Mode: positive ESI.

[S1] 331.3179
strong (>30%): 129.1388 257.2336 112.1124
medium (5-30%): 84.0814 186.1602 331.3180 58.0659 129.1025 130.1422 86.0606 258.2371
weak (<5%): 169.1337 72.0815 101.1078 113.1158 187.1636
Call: Formula candidates: C16H39N6O+ (score 0.24, explains 86%). Low-mass fragments fit 129.1388 C7H17N2+, 129.1025 C6H13N2O+, 112.1124 C7H14N+, 86.0606 C4H8NO+, 84.0814 C5H10N+, 58.0659 C3H8N+. RT 1.2 min.

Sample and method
Species: Vipera
Mass spectrometer: Q Exactive HF
Preparation in this study: Venom samples analysed native or reduced with TCEP; top-down LC-MS/MS on Q Exactive HF.
Study design: Top-down proteomics of venoms from twelve Turkish viper species. Each venom was analysed native and after reduction with TCEP to characterise venom proteoforms including disulfide-bonded ones.
Material: venom
Treatment: native (not reduced)
Dataset: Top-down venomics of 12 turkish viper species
